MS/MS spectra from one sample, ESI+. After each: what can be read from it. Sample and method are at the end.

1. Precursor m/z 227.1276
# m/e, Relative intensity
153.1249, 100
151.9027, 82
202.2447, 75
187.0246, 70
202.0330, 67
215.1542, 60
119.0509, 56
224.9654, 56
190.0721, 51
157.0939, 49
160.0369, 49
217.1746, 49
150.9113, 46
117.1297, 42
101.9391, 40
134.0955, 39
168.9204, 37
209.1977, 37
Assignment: Tentative composition C12H19O4+. May be an in-source fragment. Much of the strong signal is not assigned to this ion. Observed at 5.4 min. Energy setting: 15.

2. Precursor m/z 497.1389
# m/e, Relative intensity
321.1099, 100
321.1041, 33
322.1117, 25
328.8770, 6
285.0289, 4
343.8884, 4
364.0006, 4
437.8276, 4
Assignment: Tentative composition C24H26NaO10+. This scan alone may not settle the call. Observed at 5.5 min. Energy setting: 15.
Annotated peaks: 321.1099 C18H18NaO4+ (loss of C6H8O6)

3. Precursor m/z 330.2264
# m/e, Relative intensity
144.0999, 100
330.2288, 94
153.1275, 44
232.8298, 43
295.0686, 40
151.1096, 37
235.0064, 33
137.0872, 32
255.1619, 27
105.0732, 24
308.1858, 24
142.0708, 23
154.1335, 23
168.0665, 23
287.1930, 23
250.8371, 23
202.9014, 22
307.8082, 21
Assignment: Tentative composition C17H32NO5+. This scan alone may not settle the call. Much of the strong signal is not assigned to this ion. Observed at 5.5 min. Energy setting: 15.

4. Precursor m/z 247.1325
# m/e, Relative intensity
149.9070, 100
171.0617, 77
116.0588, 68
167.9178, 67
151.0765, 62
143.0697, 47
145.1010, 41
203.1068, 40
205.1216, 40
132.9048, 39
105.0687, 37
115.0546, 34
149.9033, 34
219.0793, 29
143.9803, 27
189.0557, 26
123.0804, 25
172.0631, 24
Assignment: Tentative composition C15H19O3+. Much of the strong signal is not assigned to this ion. Observed at 5.6 min. Energy setting: 15.

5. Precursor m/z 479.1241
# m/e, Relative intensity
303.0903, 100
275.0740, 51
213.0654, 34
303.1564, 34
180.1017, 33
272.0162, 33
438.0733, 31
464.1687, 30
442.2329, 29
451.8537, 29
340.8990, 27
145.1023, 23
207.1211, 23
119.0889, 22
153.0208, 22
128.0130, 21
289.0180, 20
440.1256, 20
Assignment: Neutral losses: C6H8O6 to 303.0903. Low-mass fragments fit 145.1023 C11H13+. Observed at 5.6 min. Energy setting: 15.

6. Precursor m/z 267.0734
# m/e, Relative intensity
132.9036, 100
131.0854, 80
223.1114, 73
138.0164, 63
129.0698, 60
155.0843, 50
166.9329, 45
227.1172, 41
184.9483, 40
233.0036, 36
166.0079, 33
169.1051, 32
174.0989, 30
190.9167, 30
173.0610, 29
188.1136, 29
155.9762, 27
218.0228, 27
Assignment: Tentative composition C13H12N2NaO3+. This scan alone may not settle the call. Much of the strong signal is not assigned to this ion. The spectrum may be mixed. Observed at 5.7 min. Energy setting: 15.

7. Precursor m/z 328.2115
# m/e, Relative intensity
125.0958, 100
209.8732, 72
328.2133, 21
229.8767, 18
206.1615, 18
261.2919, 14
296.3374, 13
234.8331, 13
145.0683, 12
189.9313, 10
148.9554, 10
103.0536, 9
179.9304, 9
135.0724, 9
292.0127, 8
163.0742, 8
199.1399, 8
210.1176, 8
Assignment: Tentative composition C17H30NO5+. Another ion of the same compound would help confirm this. Much of the strong signal is not assigned to this ion. Observed at 5.7 min. Energy setting: 15.

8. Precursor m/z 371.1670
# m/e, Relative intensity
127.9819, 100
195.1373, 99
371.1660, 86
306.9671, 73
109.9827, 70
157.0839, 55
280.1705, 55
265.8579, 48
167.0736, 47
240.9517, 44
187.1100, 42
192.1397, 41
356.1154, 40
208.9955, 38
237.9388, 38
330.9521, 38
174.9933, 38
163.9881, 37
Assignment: The ion is C16H28NaO8+. This scan alone may not settle the call. Much of the strong signal is not assigned to this ion. Observed at 5.8 min. Energy setting: 15.

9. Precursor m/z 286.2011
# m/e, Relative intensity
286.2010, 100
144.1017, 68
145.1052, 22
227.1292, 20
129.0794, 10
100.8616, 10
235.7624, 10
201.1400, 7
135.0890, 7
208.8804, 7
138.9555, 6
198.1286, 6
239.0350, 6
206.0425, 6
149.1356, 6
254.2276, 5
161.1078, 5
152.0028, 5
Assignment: Tentative composition C15H28NO4+. Observed at 5.8 min. Energy setting: 15.
Annotated peaks: 144.1017 C7H14NO2+ (loss of C8H14O2) | 198.1286 C14H16N+ (loss of CH12O4) | 227.1292 C12H19O4+ (loss of C3H9N) | 286.2010 C15H28NO4+ precursor

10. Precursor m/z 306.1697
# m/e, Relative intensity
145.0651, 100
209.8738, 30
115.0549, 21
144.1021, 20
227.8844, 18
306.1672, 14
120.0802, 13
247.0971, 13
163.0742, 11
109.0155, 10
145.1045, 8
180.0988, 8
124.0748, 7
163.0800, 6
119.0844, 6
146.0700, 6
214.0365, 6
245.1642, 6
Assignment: Tentative composition C17H24NO4+. Observed at 5.9 min. Energy setting: 15.
Annotated peaks: 115.0549 C9H7+ (loss of C8H17NO4) | 119.0844 C9H11+ (loss of C8H13NO4) | 120.0802 C8H10N+ (loss of C9H14O4) | 124.0748 C7H10NO+ (loss of C10H14O3) | 144.1021 C7H14NO2+ (loss of C10H10O2) | 145.0651 C10H9O+ (loss of C7H15NO3) | 163.0742 C10H11O2+ (loss of C7H13NO2) | 247.0971 C14H15O4+ (loss of C3H9N) | 306.1672 C17H24NO4+ precursor

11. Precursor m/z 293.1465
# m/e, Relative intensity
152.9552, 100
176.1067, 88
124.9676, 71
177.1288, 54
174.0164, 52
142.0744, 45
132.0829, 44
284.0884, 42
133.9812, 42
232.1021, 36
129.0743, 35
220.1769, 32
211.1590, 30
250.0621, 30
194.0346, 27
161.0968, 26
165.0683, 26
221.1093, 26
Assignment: The ion is C13H22N2NaO4+. This scan alone may not settle the call. Much of the strong signal is not assigned to this ion. Observed at 5.9 min. Energy setting: 15.

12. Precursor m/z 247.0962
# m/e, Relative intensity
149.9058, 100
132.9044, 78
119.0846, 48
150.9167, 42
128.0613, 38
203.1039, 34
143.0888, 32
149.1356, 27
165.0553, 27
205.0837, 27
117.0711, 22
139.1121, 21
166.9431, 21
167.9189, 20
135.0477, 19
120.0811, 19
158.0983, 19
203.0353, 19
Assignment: Low-mass fragments fit 117.0711 C9H9+. Observed at 5.9 min. Energy setting: 15.

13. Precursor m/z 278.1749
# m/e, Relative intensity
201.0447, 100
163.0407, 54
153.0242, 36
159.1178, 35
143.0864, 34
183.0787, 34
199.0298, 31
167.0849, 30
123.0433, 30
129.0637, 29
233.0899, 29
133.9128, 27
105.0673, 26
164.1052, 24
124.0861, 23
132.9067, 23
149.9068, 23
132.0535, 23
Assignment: Tentative composition C16H24NO3+. Much of the strong signal is not assigned to this ion. Observed at 5.9 min. Energy setting: 15.

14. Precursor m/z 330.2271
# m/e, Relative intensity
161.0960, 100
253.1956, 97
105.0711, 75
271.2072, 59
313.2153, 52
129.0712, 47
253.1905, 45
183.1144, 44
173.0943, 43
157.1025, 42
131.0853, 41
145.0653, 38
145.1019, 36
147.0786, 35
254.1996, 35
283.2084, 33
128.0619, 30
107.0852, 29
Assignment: Tentative composition C17H32NO5+. This scan alone may not settle the call. Observed at 6.0 min. Energy setting: 15.
Annotated peaks: 105.0711 C8H9+ | 107.0852 C8H11+ | 129.0712 C10H9+ | 131.0853 C10H11+ (loss of C7H21NO5) | 145.0653 C10H9O+ (loss of C7H23NO4) | 145.1019 C11H13+ (loss of C6H19NO5) | 157.1025 C12H13+ (loss of C5H19NO5) | 161.0960 C11H13O+ (loss of C6H19NO4)

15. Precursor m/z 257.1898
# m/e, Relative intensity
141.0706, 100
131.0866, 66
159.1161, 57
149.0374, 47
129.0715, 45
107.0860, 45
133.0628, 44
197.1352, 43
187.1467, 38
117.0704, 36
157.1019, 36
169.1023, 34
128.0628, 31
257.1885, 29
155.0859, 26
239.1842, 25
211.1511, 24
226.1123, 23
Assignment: Tentative composition C18H25O+. Observed at 6.0 min. Energy setting: 15.

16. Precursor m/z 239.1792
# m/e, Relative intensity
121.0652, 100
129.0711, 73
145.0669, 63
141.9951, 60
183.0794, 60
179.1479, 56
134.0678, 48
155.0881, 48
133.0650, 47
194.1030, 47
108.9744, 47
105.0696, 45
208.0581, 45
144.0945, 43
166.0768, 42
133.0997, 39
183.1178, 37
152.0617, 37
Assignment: The ion is C18H23+. Another ion of the same compound would help confirm this. Much of the strong signal is not assigned to this ion. Observed at 6.0 min. Energy setting: 15.

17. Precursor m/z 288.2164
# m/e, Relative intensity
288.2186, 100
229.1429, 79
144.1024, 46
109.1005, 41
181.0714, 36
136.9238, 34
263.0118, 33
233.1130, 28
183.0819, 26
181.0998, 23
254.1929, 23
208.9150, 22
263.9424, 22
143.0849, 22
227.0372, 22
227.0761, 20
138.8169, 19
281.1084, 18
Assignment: Tentative composition C15H30NO4+. Much of the strong signal is not assigned to this ion. Observed at 6.1 min. Energy setting: 15.

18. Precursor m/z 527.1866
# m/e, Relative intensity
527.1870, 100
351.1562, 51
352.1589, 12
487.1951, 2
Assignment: Tentative composition C26H32NaO10+. This scan alone may not settle the call. Observed at 6.1 min. Energy setting: 15.
Annotated peaks: 351.1562 C20H24NaO4+ (loss of C6H8O6) | 527.1870 C26H32NaO10+ precursor

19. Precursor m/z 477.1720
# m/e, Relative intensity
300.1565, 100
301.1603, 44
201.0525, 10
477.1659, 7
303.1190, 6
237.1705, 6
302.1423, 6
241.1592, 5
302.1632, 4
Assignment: Tentatively alpha-CEHC glucuronide, Cc1c(C)c2c(c(C)c1OC1OC(C(=O)O)C(O)C(O)C1O)CCC(C)(CCC(=O)O)O2 or a related isomer (C22H30O10, [M+Na]+). This scan alone may not settle the call. Observed at 6.1 min. Energy setting: 15.
Annotated peaks: 201.0525 C10H10NaO3+ | 237.1705 C11H25O5+ | 241.1592 C17H21O+ | 303.1190 C15H20NaO5+ (loss of C7H10O5)
Candidates for C22H30O10 [M+Na]+, with the chance of each: alpha-CEHC glucuronide, Cc1c(C)c2c(c(C)c1OC1OC(C(=O)O)C(O)C(O)C1O)CCC(C)(CCC(=O)O)O2 0.24 | none of these 0.76

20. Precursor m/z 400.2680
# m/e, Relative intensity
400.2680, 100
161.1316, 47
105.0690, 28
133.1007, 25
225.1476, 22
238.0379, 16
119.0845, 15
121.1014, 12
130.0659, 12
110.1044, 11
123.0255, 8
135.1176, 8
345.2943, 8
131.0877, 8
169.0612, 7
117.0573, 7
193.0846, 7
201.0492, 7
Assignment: Low-mass fragments fit 135.1176 C10H15+, 130.0659 C9H8N+, 121.1014 C9H13+. Possible markers: 130.0659 (indole methylene). Observed at 6.1 min. Energy setting: 15.

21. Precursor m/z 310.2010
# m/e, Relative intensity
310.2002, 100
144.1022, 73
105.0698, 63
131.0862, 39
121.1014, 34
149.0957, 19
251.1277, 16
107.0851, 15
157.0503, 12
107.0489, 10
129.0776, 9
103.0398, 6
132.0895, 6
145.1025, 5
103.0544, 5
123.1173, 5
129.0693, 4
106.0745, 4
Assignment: A weak lead: CAR 10:3, C17H27NO4, [M+H]+. Observed at 6.2 min. Energy setting: 15.
Annotated peaks: 103.0398 C4H7O3+ | 103.0544 C8H7+ | 105.0698 C8H9+ | 107.0489 C7H7O+ | 107.0851 C8H11+ | 121.1014 C9H13+ (loss of C8H15NO4) | 123.1173 C9H15+ (loss of C8H13NO4) | 129.0693 C10H9+ (loss of C7H19NO4) | 131.0862 C10H11+ (loss of C7H17NO4) | 144.1022 C7H14NO2+ (loss of C10H14O2) | 145.1025 C11H13+ (loss of C6H15NO4) | 149.0957 C10H13O+ (loss of C7H15NO3) | 157.0503 C7H9O4+ (loss of C10H19N) | 251.1277 C14H19O4+ (loss of C3H9N) | 310.2002 C17H28NO4+ precursor

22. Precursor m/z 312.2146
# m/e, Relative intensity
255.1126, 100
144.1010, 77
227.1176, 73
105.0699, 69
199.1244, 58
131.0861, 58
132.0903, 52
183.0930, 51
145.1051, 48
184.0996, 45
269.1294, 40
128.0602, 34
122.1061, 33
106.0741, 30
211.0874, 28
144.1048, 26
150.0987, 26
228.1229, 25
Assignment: Tentative composition C17H30NO4+. This scan alone may not settle the call. Much of the strong signal is not assigned to this ion. Observed at 6.2 min. Energy setting: 15.

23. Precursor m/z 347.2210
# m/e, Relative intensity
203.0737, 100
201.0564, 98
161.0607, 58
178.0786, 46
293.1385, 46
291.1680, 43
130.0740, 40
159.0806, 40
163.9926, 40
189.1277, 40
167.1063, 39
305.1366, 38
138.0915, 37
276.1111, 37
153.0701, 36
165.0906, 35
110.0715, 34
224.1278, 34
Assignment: Tentative composition C21H31O4+. Another ion of the same compound would help confirm this. Much of the strong signal is not assigned to this ion. Observed at 6.2 min. Energy setting: 15.

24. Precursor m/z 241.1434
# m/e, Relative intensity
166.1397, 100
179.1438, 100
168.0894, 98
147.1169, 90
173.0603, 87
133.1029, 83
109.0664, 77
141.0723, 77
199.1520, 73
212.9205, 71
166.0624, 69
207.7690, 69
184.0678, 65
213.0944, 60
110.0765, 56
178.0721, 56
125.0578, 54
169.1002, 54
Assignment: Tentative composition C13H21O4+. The call may need more than this one scan. Much of the strong signal is not assigned to this ion. Observed at 6.3 min. Energy setting: 15.

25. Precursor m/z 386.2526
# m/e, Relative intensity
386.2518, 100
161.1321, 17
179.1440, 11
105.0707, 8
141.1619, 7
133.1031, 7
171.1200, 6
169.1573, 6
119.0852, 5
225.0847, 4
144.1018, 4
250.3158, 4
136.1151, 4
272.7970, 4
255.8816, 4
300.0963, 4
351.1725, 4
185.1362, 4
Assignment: Low-mass fragments fit 105.0707 C8H9+. Observed at 6.3 min. Energy setting: 15.

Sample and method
Mass spectrometer: Waters SYNAPT G2-S
